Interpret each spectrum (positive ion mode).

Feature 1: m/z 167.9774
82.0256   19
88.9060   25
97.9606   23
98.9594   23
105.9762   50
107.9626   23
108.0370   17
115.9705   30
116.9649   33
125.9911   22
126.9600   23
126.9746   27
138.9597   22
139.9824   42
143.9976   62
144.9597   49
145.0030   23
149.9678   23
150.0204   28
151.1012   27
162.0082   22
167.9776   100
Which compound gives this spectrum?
Precursor loses H2O to 149.9678, CO to 139.9824. Retention 0.8 min.

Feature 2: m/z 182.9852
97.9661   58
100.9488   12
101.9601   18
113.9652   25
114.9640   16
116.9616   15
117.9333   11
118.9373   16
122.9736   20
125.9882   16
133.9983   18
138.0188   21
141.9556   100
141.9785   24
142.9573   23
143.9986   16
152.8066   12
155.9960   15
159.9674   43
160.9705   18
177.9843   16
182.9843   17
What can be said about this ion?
Reads as inorganic or metal-containing ion. This scan alone may not settle the call. (p = 0.76). Retention 1.7 min.

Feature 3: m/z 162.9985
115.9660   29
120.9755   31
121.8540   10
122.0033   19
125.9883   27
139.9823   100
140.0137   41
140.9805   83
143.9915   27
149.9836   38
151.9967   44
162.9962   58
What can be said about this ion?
Reads as inorganic or metal-containing ion. This scan alone may not settle the call. (p = 0.76). Retention 2.4 min.

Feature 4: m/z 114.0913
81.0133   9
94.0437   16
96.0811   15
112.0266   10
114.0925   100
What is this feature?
C6H12NO+; most likely C6H11NO as [M+H]+. No structure assigned. Retention 3.2 min.

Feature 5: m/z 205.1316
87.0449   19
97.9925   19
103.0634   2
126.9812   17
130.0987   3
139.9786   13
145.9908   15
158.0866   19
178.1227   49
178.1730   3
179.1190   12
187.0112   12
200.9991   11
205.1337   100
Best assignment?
Composition C10H18N2NaO+; not identified further. This ion alone may not settle the call. Some main peaks are unassigned, so the spectrum may be mixed. Retention 3.4 min.

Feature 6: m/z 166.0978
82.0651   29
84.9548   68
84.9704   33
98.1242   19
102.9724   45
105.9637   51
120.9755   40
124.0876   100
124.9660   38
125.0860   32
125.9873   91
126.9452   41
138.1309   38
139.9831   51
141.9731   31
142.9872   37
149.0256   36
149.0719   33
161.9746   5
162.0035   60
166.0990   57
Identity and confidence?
Precursor loses NH3 to 149.0719, C2H2O to 124.0876. Retention 4.5 min.

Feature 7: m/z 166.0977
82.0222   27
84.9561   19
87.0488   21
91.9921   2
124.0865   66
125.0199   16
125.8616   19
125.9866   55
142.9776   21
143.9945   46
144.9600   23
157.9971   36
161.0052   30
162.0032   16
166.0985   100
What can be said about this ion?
Tentative composition C8H12N3O+. This scan alone may not settle the call. Some main peaks are unassigned, so the spectrum may be mixed. Retention 4.6 min.

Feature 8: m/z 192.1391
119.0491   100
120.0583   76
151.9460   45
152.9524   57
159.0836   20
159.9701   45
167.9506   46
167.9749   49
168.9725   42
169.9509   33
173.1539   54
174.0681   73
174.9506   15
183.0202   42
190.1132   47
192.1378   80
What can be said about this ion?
Tentative composition C12H18NO+. Some main peaks are unassigned, so the spectrum may be mixed. Retention 5.6 min.

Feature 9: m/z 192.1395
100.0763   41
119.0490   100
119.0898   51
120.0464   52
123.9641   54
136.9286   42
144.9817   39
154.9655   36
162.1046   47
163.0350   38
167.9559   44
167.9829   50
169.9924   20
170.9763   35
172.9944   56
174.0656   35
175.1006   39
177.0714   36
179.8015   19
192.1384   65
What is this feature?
[M+H]+ of C12H17NO; a weak lead is DEET, CCN(CC)C(=O)c1cccc(C)c1 or something close to it. Some main peaks are unassigned, so the spectrum may be mixed. Retention 5.7 min.

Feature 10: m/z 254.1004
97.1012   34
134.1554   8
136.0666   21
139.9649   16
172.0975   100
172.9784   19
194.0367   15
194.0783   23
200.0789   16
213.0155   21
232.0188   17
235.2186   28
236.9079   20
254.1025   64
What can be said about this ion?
Precursor loses C2H4O2 to 194.0783. Low-mass fragments fit 97.1012 C7H13+. Retention 6.3 min.

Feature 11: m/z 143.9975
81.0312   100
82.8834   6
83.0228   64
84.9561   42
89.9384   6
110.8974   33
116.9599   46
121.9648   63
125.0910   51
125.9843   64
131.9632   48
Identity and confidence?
Reads as inorganic or metal-containing ion. This scan alone may not settle the call. (p = 0.56). Retention 6.3 min.

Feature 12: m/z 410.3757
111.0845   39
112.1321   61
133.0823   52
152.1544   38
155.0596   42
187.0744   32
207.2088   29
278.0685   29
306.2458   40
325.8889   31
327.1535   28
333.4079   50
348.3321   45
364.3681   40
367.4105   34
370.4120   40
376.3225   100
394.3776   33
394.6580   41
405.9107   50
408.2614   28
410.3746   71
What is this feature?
Precursor loses CH2O2 to 364.3681. Retention 6.4 min.

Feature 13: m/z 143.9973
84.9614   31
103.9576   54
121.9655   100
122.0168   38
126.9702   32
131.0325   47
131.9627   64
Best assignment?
Reads as inorganic or metal-containing ion. (p = 0.80). Retention 6.4 min.

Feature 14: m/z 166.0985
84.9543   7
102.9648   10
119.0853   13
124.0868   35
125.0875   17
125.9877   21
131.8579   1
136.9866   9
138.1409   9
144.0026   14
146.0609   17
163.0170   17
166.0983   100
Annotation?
Tentative composition C8H12N3O+. This scan alone may not settle the call. Retention 6.6 min.

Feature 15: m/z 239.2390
81.0675   67
82.0728   18
83.0848   62 "C6H11+"
85.1017   86 "C6H13+"
86.9414   13
95.0866   100 "C7H11+"
96.0884   30
99.1159   30 "C7H15+"
109.1007   81 "C8H13+"
113.1336   25 "C8H17+"
117.9599   14
138.1294   17
139.1503   15
141.1720   13
151.1457   16
155.1785   18 "C11H23+"
158.0823   31
158.9851   19
171.0751   22
181.1611   15
221.2250   18
221.2538   16
Best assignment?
Tentative composition C16H31O+. (p = 0.79). Retention 7.8 min.

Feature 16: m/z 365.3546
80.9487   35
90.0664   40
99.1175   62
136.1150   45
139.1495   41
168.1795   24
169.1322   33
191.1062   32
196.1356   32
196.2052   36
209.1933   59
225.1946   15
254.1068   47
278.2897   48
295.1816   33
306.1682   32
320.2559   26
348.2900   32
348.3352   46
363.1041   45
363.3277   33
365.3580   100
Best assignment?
Low-mass fragments fit 139.1495 C10H19+, 99.1175 C7H15+. Retention 8.1 min.

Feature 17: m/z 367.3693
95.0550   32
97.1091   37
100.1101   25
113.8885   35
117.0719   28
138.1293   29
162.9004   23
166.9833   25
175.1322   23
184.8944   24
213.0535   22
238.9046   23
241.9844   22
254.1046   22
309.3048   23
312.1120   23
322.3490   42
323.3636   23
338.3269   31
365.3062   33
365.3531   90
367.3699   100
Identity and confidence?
Tentative composition C23H47N2O+. Retention 8.5 min.

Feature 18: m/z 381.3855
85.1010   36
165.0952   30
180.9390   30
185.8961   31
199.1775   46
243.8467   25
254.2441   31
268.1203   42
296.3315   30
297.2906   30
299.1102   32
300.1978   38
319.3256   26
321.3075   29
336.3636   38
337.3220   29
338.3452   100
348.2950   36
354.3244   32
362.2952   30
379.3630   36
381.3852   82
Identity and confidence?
Precursor loses CH3NO to 336.3636. Low-mass fragments fit 85.1010 C6H13+. Retention 8.5 min.

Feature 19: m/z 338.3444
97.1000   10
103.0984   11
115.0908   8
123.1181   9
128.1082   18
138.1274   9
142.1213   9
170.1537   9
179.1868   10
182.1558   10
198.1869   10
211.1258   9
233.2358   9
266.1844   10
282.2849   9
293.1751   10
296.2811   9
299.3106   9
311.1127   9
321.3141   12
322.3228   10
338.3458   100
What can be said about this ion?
Composition C22H44NO+; not identified further. This scan alone may not settle the call. Retention 8.6 min.

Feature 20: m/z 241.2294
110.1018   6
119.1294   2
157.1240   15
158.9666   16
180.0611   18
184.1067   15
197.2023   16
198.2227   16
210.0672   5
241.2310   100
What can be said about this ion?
Precursor loses HNCO to 198.2227. Retention 9.1 min.

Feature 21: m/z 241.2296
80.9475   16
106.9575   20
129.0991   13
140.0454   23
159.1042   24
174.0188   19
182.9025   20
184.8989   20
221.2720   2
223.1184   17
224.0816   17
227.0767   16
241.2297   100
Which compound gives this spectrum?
Tentative composition C14H29N2O+. This scan alone may not settle the call. Some main peaks are unassigned, so the spectrum may be mixed. Retention 9.4 min.

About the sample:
Mass spectrometer: maXis
Run type: blank
Method: C18 reversed-phase, positive mode, maXis
Study: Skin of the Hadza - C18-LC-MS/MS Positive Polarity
